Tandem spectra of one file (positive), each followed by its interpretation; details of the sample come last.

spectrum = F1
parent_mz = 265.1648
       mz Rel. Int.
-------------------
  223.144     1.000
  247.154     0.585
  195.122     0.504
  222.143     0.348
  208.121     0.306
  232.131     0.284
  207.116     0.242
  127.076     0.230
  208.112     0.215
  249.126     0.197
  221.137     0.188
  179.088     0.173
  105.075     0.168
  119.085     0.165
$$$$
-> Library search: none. Ranked ion formulas (unconfirmed): C13H21N4O2+ (65% of fragment height). Mass differences fit H2O to 247.154. It comes off at 3.8 min.

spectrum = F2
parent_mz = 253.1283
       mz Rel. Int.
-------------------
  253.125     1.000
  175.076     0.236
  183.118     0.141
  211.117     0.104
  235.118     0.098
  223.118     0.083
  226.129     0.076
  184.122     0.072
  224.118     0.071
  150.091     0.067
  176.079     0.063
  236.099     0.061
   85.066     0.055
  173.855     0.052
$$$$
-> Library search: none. No formula scored well. Mass differences fit H2O to 235.118, CH2O to 223.118, C2H2O to 211.117. Fragments with one fitting formula: 85.066 C5H9O+. It comes off at 4.3 min.

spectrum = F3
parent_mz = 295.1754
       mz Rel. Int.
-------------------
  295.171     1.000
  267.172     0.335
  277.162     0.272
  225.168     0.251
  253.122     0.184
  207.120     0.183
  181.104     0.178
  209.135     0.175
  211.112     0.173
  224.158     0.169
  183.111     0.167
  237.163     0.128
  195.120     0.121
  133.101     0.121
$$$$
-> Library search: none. No formula scored well. Mass differences fit H2O to 277.162. It comes off at 6.2 min.

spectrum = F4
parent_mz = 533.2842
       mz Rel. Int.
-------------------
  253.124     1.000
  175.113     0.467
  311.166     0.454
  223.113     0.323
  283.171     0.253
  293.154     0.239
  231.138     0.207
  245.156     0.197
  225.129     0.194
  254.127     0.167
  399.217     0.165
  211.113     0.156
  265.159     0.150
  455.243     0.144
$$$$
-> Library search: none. Ranked ion formulas (unconfirmed): C28H41N2O8+ (92% of fragment height); C27H41N4O5S+ (100% of fragment height); C23H41N4O10+ (92% of fragment height). It comes off at 3.0 min.

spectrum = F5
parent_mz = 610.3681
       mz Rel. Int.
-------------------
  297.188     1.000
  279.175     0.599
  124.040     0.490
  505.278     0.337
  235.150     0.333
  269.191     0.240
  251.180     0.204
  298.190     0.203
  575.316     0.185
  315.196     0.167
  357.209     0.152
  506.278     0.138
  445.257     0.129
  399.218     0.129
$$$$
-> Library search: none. Ranked ion formulas (unconfirmed): C29H57NO10P+ (100% of fragment height). It comes off at 5.2 min.

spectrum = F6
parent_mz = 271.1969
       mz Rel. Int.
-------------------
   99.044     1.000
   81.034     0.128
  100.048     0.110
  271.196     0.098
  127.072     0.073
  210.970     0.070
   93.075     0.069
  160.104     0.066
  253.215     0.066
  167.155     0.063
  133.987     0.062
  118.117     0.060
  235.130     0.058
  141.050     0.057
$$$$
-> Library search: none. No formula scored well. Fragments with one fitting formula: 167.155 C10H19N2+. It comes off at 5.1 min.

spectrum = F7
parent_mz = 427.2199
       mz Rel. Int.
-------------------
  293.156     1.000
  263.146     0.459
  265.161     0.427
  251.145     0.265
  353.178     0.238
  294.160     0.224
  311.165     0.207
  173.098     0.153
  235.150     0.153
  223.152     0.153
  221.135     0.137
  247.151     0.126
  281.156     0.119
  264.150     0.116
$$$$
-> Likely calcium adduct ion: CaC17H39O9+. It comes off at 3.8 min.

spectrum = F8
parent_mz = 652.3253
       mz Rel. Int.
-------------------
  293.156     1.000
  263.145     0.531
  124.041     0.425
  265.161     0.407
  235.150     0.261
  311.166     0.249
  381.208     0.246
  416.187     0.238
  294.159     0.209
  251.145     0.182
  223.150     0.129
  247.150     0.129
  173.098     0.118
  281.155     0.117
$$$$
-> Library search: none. Ranked ion formulas (unconfirmed): C40H46NO7+ (100% of fragment height). It comes off at 4.5 min.

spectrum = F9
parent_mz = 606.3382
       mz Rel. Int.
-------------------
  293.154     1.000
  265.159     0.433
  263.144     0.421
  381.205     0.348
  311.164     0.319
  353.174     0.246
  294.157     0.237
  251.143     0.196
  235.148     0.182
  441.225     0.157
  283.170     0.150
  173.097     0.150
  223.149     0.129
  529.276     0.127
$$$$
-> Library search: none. Ranked ion formulas (unconfirmed): C29H53NO10P+ (100% of fragment height). It comes off at 5.4 min.

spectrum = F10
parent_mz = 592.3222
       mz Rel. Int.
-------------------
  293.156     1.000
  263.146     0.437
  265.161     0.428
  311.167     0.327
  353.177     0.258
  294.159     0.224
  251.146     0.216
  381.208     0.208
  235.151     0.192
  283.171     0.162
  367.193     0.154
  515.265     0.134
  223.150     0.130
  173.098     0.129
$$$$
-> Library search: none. Ranked ion formulas (unconfirmed): C28H51NO10P+ (100% of fragment height). It comes off at 4.4 min.

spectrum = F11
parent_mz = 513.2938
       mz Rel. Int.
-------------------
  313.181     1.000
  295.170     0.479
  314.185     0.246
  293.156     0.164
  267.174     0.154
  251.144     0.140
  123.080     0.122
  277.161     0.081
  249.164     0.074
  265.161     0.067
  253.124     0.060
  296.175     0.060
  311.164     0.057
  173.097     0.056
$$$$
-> Tentative composition C29H41N2O6+. This ion alone may not settle the call. It comes off at 6.5 min.
Peak formulas, by exact mass: 313.181 C20H25O3+ | 311.164 C20H23O3+ | 295.170 C20H23O2+ | 293.156 C20H21O2+ | 277.161 C20H21O+ | 267.174 C19H23O+ | 253.124 C17H17O2+ | 251.144 C18H19O+ | 249.164 C19H21+ | 173.097 C12H13O+ | 123.080 C8H11O+

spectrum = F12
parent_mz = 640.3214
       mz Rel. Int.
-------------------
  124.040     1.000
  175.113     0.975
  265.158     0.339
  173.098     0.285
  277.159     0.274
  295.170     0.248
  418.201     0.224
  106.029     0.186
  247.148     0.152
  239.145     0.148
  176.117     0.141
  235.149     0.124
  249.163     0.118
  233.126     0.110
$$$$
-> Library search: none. Ranked ion formulas (unconfirmed): C32H51NO10P+ (100% of fragment height). It comes off at 5.0 min.

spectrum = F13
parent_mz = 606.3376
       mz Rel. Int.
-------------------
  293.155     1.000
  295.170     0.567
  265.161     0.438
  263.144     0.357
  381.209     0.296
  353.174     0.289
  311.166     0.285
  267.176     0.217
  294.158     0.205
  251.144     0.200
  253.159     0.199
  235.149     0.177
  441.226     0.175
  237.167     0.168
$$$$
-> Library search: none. Ranked ion formulas (unconfirmed): C29H53NO10P+ (100% of fragment height). It comes off at 6.1 min.

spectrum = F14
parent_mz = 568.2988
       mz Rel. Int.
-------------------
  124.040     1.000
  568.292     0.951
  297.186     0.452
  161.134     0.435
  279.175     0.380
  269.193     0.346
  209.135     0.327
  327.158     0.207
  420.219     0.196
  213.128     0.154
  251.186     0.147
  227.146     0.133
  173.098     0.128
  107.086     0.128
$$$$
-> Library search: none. No formula scored well. Fragments with one fitting formula: 107.086 C8H11+. It comes off at 3.4 min.

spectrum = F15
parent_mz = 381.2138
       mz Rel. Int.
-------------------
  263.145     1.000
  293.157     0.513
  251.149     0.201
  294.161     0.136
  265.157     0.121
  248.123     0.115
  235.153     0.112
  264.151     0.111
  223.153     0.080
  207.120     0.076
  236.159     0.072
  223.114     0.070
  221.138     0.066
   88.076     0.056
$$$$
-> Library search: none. No formula scored well. Mass differences fit C6H10O4 to 235.153. Fragments with one fitting formula: 88.076 C4H10NO+. It comes off at 3.4 min.

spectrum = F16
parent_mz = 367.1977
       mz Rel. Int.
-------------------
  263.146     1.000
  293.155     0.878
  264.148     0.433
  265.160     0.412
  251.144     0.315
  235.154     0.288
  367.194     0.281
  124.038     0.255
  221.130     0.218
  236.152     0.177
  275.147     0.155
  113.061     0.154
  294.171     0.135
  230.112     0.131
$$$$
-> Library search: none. No formula scored well. Mass differences fit C5H8O4 to 235.154. It comes off at 3.9 min.

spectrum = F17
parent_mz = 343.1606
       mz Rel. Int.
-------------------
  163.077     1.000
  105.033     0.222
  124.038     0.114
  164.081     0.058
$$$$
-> Tentative composition C13H27O10+. Possibly formed in the source. It comes off at 3.7 min.
Peak formulas, by exact mass: 163.077 C10H11O2+ | 105.033 C7H5O+

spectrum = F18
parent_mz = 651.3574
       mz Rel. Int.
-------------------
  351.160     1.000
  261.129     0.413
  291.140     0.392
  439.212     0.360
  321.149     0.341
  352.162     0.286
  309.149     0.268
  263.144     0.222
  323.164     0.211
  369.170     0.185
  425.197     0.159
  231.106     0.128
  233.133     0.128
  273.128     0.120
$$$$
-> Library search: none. Ranked ion formulas (unconfirmed): C35H57O7P2+ (100% of fragment height). It comes off at 3.2 min.

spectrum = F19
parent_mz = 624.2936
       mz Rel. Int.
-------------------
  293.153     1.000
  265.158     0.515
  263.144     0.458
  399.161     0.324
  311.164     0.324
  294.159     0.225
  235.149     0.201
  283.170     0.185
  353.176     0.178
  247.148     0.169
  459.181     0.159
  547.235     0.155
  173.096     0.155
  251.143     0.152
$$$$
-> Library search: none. Ranked ion formulas (unconfirmed): C38H42NO7+ (96% of fragment height). It comes off at 4.9 min.

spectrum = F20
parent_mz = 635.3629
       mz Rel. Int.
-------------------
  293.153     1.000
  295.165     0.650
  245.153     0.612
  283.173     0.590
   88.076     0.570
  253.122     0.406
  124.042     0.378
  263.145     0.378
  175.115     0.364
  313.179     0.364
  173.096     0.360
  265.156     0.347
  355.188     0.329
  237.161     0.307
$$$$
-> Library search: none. No formula scored well. Fragments with one fitting formula: 88.076 C4H10NO+. It comes off at 5.0 min.

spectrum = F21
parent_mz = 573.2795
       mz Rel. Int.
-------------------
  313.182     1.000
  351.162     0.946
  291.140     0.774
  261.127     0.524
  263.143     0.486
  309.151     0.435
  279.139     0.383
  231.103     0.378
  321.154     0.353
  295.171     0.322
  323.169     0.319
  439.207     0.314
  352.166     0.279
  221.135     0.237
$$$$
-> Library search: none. Ranked ion formulas (unconfirmed): C28H46O10P+ (100% of fragment height). It comes off at 3.3 min.

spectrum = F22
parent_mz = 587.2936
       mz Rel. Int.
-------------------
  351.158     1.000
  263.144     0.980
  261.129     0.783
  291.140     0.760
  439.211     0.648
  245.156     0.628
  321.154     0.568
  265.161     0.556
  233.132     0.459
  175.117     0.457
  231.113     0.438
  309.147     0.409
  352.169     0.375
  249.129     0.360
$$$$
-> Tentative composition C31H43N2O9+. This ion alone may not settle the call. It comes off at 4.3 min.
Peak formulas, by exact mass: 321.154 C14H25O8+ | 263.144 C19H19O+ | 261.129 C19H17O+ | 249.129 C18H17O+ | 245.156 C16H21O2+ | 233.132 C18H17+ | 231.113 C13H15N2O2+

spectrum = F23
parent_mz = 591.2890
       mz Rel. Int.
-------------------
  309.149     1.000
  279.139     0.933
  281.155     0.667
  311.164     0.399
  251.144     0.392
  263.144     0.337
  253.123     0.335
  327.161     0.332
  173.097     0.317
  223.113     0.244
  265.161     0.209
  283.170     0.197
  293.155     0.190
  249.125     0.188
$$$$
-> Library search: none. Ranked ion formulas (unconfirmed): C24H47O16+ (100% of fragment height). It comes off at 3.0 min.

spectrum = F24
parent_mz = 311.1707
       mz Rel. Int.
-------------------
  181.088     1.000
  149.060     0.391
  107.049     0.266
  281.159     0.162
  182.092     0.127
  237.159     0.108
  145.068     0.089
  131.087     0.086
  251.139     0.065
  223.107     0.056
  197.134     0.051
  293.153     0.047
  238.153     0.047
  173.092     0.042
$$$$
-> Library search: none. Ranked ion formulas (unconfirmed): C14H23N4O4+ (77% of fragment height). Mass differences fit CH2O to 281.159. It comes off at 4.8 min.

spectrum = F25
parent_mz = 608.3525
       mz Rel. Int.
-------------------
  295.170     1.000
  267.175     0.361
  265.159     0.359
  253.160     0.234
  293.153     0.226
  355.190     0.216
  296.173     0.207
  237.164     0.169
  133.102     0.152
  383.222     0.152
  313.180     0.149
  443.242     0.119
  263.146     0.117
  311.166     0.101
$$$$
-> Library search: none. Ranked ion formulas (unconfirmed): C29H55NO10P+ (100% of fragment height). It comes off at 6.1 min.

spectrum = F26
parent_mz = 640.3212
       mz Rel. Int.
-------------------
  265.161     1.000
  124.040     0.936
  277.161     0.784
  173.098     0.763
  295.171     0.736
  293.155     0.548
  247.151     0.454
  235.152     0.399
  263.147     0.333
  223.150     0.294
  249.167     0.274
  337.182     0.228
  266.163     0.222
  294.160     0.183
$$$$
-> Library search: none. Ranked ion formulas (unconfirmed): C32H51NO10P+ (100% of fragment height). It comes off at 4.1 min.

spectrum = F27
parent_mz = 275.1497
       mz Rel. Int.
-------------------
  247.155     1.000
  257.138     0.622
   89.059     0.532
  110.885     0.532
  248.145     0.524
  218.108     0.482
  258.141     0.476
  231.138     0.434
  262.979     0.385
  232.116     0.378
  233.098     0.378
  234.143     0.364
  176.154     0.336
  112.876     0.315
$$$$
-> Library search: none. Ranked ion formulas (unconfirmed): C13H23O6+ (33% of fragment height); C14H19N4O2+ (33% of fragment height). If right, neutral C13H22O6, [M+H]+. Assuming C13H23O6+: assigned ions: 257.138 C13H21O5+, 247.155 C12H23O5+, 89.059 C4H9O2+. Mass differences fit H2O to 257.138, CO to 247.155. It comes off at 5.7 min.

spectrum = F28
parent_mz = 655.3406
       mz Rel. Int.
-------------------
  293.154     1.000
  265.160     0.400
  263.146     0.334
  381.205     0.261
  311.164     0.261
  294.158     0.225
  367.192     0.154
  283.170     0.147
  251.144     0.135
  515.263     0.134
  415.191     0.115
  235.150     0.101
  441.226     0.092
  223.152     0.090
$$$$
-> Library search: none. Ranked ion formulas (unconfirmed): C37H51O10+ (100% of fragment height). It comes off at 6.3 min.

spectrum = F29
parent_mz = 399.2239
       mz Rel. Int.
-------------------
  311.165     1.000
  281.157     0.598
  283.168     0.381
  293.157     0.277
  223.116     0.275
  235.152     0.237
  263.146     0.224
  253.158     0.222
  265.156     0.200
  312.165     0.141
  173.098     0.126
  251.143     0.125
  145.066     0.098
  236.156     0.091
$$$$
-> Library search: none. Ranked ion formulas (unconfirmed): C18H31N4O6+ (90% of fragment height). It comes off at 5.8 min.

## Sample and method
Organism: Euphorbia myrsinites
Instrument: Maxis II q-TOF
Preparation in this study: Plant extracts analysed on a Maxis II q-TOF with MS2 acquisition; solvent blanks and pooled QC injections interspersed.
Material: stem
Title: Various plant parts
Keywords: Euphorbia, LC-MS
MassIVE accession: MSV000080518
